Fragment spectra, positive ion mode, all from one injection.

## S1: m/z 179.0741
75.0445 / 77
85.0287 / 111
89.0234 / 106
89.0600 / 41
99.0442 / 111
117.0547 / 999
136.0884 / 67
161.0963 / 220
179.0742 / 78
Likely formula C7H15O3S ([M]+, ion C7H15O3S+). tR 0.7 min.
Chance of each structure for C7H15O3S [M]+: (4-carboxy-3-hydroxybutyl)-dimethylsulfanium, C[S+](C)CCC(O)CC(=O)O, p=0.10 | COC(=O)C(O)CC[S+](C)C (in silico), p=0.07 | COC(=O)CC(O)C[S+](C)C (in silico), p=0.04 | something else, p=0.79
Peak assignments: 179.0742 precursor | 117.0547 C5H9O3+ (C2H6S lost) | 99.0442 C5H7O2+ (C2H8OS lost) | 89.0600 C4H9O2+ (C3H6OS lost) | 89.0234 C3H5O3+ (C4H10S lost) | 85.0287 C4H5O2+ (C3H10OS lost) | 75.0445 C3H7O2+

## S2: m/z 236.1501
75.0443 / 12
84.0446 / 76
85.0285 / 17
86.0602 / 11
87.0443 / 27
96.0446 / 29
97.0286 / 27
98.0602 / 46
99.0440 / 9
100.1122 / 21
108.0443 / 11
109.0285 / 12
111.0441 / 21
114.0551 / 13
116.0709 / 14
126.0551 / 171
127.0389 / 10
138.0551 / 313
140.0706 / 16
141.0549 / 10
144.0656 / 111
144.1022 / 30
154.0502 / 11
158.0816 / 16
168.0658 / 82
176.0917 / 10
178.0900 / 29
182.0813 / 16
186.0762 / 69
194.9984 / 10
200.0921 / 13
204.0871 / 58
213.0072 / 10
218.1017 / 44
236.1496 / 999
Low-mass fragments fit 144.1022 C7H14NO2+, 100.1122 C6H14N+, 87.0443 C4H7O2+. tR 0.7 min.

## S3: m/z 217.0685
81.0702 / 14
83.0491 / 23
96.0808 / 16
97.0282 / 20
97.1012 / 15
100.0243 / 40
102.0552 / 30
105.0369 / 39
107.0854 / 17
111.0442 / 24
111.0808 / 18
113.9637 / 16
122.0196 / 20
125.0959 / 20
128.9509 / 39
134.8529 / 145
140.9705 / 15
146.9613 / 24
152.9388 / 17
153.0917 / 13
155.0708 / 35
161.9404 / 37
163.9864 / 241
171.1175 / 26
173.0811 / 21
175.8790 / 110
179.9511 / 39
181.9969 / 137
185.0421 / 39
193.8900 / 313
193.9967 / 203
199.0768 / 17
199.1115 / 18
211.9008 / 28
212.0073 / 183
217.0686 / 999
Ion formula probably C7H14NaO6+. This scan alone may not settle the call. Much of the strong signal is not assigned to this ion. tR 0.8 min.

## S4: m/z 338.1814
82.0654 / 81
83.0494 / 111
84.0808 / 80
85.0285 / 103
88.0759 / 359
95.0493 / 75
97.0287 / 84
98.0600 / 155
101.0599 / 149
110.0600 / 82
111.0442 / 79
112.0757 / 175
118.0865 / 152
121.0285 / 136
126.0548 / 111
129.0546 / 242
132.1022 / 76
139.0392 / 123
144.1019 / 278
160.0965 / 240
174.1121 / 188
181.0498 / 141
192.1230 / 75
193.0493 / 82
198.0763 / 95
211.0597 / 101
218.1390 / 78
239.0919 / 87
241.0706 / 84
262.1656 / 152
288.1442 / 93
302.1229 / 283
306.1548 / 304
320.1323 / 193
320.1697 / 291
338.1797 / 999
Likely formula C14H27NO8 ([M+H]+, ion C14H28NO8+). tR 0.9 min.
Peak assignments: 338.1797 precursor | 320.1697 C14H26NO7+ (H2O lost) | 306.1548 C13H24NO7+ (CH4O lost) | 288.1442 C13H22NO6+ (CH6O2 lost) | 262.1656 C12H24NO5+ (C2H4O3 lost) | 239.0919 C12H15O5+ (C2H13NO3 lost) | 218.1390 C10H20NO4+ | 192.1230 C8H18NO4+ | 181.0498 C9H9O4+ | 174.1121 C8H16NO3+ | 160.0965 C7H14NO3+ | 144.1019 C7H14NO2+ | 139.0392 C7H7O3+ | 132.1022 C6H14NO2+ | 129.0546 C6H9O3+ | 126.0548 C6H8NO2+ | 121.0285 C7H5O2+ | 118.0865 C5H12NO2+ | 112.0757 C6H10NO+ | 111.0442 C6H7O2+ | 110.0600 C6H8NO+ | 101.0599 C5H9O2+ | 98.0600 C5H8NO+ | 97.0287 C5H5O2+ | 95.0493 C6H7O+ | 88.0759 C4H10NO+ | 85.0285 C4H5O2+ | 84.0808 C5H10N+ | 83.0494 C5H7O+ | 82.0654 C5H8N+

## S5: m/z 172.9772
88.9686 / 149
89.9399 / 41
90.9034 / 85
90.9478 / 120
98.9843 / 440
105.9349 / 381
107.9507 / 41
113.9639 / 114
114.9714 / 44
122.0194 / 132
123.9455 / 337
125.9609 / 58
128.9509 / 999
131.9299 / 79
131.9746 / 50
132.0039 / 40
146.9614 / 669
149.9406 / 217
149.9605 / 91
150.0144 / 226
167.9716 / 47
Reads as inorganic or metal-containing ion. tR 0.8 min.

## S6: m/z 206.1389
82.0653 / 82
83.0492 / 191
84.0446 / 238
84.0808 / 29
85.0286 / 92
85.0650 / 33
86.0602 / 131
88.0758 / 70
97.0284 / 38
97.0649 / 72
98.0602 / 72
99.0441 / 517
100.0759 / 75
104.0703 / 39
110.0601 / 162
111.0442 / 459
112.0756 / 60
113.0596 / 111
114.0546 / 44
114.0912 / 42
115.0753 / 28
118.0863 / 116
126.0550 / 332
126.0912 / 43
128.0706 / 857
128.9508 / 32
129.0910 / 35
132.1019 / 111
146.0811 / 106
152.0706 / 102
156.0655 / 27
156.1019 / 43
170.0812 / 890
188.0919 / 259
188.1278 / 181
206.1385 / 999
Ion formula C9H20NO4+; adduct and structure open. tR 0.8 min.
Peak assignments: 206.1385 precursor | 188.1278 C9H18NO3+ (H2O lost) | 156.1019 C8H14NO2+ (CH6O2 lost) | 146.0811 C6H12NO3+ (C3H8O lost) | 132.1019 C6H14NO2+ (C3H6O2 lost) | 128.0706 C6H10NO2+ (C3H10O2 lost) | 126.0912 C7H12NO+ (C2H8O3 lost) | 126.0550 C6H8NO2+ (C3H12O2 lost) | 118.0863 C5H12NO2+ (C4H8O2 lost) | 114.0912 C6H12NO+ (C3H8O3 lost) | 113.0596 C6H9O2+ (C3H11NO2 lost) | 112.0756 C6H10NO+ (C3H10O3 lost) | 111.0442 C6H7O2+ (C3H13NO2 lost) | 110.0601 C6H8NO+ (C3H12O3 lost) | 104.0703 C4H10NO2+ | 100.0759 C5H10NO+ | 99.0441 C5H7O2+ | 98.0602 C5H8NO+ | 97.0649 C6H9O+ | 97.0284 C5H5O2+ | 88.0758 C4H10NO+ | 86.0602 C4H8NO+ | 85.0286 C4H5O2+ | 84.0446 C4H6NO+ | 83.0492 C5H7O+ | 82.0653 C5H8N+

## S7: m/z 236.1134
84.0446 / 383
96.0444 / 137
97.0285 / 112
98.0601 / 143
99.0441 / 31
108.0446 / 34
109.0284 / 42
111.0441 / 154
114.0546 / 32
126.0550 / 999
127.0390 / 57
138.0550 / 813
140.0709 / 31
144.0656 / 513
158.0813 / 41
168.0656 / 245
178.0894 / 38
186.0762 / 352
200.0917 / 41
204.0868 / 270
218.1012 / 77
Likely Methyl 2-acetamido-2-deoxy-glucopyranoside, COC1OC(CO)C(O)C(O)C1NC(C)=O or a close isomer (C9H17NO6, [M+H]+). Likely class: Organooxygen compounds. tR 0.9 min.
Chance of each structure for C9H17NO6 [M+H]+: Methyl 2-acetamido-2-deoxy-glucopyranoside, COC1OC(CO)C(O)C(O)C1NC(C)=O, p=0.29 | COC1OC(CO)C(O)C(NC(C)=O)C1O, p=0.04 | COC1OC(C(O)CO)C(O)C1NC(C)=O, p=0.03 | something else, p=0.64
Peak assignments: 204.0868 C8H14NO5+ (CH4O lost) | 200.0917 C9H14NO4+ (2 H2O lost) | 186.0762 C8H12NO4+ (CH6O2 lost) | 168.0656 C8H10NO3+ (CH8O3 lost) | 158.0813 C7H12NO3+ (C2H6O3 lost) | 144.0656 C6H10NO3+ (C3H8O3 lost) | 138.0550 C7H8NO2+ (C2H10O4 lost) | 127.0390 C6H7O3+ | 126.0550 C6H8NO2+ | 111.0441 C6H7O2+ | 109.0284 C6H5O2+ | 98.0601 C5H8NO+ | 97.0285 C5H5O2+ | 96.0444 C5H6NO+ | 84.0446 C4H6NO+

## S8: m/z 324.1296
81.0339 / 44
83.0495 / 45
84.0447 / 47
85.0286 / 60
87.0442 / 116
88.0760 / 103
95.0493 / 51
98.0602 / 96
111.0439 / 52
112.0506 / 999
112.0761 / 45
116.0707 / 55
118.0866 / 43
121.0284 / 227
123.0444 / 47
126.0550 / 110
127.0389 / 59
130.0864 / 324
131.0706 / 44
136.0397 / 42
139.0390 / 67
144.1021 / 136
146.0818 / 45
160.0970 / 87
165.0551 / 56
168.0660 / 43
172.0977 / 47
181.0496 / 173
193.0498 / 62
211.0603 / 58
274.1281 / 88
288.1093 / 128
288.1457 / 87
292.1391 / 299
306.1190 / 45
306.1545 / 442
Ion formula probably C12H22NO9+. This spectrum alone may not be enough to confirm it. tR 0.9 min.

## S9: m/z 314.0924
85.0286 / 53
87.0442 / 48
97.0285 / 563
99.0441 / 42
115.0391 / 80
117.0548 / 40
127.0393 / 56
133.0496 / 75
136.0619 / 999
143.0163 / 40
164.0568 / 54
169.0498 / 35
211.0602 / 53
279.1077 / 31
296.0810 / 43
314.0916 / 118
Tentatively 5'-Deoxy-5'-(methylsulfinyl)adenosine, C[S+]([O-])CC1OC(n2cnc3c(N)ncnc32)C(O)C1O (C11H15N5O4S, [M+H]+). Likely class: 5'-deoxyribonucleosides. tR 0.9 min.
Chance of each structure for C11H15N5O4S [M+H]+: 5'-Deoxy-5'-(methylsulfinyl)adenosine, C[S+]([O-])CC1OC(n2cnc3c(N)ncnc32)C(O)C1O, p=0.69 | something else, p=0.31
Peak assignments: 314.0916 precursor | 296.0810 C11H14N5O3S+ (H2O lost) | 164.0568 C6H6N5O+ | 143.0163 C6H7O2S+ | 136.0619 C5H6N5+ | 133.0496 C5H9O4+ | 127.0393 C6H7O3+ | 117.0548 C5H9O3+ | 115.0391 C5H7O3+ | 99.0441 C5H7O2+ | 97.0285 C5H5O2+ | 87.0442 C4H7O2+ | 85.0286 C4H5O2+

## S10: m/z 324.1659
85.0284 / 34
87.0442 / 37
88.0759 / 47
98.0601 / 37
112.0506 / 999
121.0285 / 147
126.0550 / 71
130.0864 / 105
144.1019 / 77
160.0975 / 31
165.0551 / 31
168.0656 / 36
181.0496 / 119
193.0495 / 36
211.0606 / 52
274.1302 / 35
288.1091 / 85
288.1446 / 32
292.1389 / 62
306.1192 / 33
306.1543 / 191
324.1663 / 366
Ion formula probably C13H26NO8+. This scan alone may not settle the call. tR 0.9 min.

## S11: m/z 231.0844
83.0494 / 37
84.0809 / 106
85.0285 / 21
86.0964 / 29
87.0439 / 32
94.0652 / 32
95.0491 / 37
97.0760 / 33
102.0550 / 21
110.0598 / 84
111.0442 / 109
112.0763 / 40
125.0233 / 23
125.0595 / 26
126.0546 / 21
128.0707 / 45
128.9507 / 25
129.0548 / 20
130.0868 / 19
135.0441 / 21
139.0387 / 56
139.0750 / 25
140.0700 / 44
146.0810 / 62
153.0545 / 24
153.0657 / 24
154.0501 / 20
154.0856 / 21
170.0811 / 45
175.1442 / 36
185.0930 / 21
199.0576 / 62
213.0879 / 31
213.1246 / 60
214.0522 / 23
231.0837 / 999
Precursor loses CH4O to 199.0576. Low-mass fragments fit 154.0501 C7H8NO3+, 153.0657 C7H9N2O2+, 153.0545 C8H9O3+, 139.0387 C7H7O3+, 128.0707 C6H10NO2+, 125.0595 C7H9O2+, 125.0233 C6H5O3+, 112.0763 C6H10NO+, 110.0598 C6H8NO+, 102.0550 C4H8NO2+, 97.0760 C5H9N2+, 95.0491 C6H7O+, 94.0652 C6H8N+, 87.0439 C4H7O2+, 84.0809 C5H10N+. Commonly read as 84.0809 (lysine or pipecolate immonium), though other structures fit. Tentative formulas, best first: C6H11N6O4+, score 0.10. tR 0.9 min.

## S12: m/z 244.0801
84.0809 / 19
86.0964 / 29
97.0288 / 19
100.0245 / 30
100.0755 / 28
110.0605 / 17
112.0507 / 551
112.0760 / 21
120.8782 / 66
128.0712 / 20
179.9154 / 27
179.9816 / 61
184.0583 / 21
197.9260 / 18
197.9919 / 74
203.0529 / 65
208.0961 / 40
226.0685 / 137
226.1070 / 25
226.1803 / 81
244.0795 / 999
Likely formula C8H15NO6 ([M+Na]+, ion C8H15NNaO6+). tR 0.7 min.

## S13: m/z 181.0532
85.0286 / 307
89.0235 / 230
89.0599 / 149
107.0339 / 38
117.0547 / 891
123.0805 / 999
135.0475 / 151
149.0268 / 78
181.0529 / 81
Likely formula C6H12O4S ([M+H]+, ion C6H13O4S+). This scan alone may not settle the call. tR 1.0 min.
Peak assignments: 181.0529 precursor | 149.0268 C5H9O3S+ (CH4O lost) | 135.0475 C5H11O2S+ (CH2O2 lost) | 117.0547 C5H9O3+ (CH4OS lost) | 89.0599 C4H9O2+ (C2H4O2S lost) | 89.0235 C3H5O3+ (C3H8OS lost) | 85.0286 C4H5O2+ (C2H8O2S lost)

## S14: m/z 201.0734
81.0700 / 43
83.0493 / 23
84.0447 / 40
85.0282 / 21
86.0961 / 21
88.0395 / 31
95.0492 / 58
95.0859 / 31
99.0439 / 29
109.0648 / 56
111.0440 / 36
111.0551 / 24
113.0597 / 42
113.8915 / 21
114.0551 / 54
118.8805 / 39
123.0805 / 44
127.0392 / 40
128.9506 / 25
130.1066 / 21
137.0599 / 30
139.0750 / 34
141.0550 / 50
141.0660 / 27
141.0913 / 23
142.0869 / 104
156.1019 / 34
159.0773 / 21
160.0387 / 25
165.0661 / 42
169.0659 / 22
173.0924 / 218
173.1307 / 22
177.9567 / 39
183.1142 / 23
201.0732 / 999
Ion formula probably C7H14NaO5+. Another ion of the same compound would help confirm this. tR 0.9 min.

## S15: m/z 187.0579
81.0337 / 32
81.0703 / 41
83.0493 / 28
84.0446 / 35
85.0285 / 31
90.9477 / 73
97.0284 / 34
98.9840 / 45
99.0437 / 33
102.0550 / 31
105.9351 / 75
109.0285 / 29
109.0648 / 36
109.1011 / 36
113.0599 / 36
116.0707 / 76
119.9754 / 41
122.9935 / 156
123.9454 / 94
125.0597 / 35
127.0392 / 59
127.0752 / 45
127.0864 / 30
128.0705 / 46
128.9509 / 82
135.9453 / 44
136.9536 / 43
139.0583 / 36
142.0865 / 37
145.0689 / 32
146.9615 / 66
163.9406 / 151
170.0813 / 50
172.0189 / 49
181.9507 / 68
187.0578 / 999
Likely formula C6H12O5 ([M+Na]+, ion C6H12NaO5+). tR 0.9 min.

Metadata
Source given for the study: environmental samples
Acquired on: Q Exactive
Preparation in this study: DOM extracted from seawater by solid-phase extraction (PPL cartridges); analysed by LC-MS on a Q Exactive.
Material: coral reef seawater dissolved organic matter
Extract: solid-phase extraction (PPL)
Setting: coral reef
Method: Q Exactive LC-MS
Data set: DOM - Curacao Coral Reef
Repository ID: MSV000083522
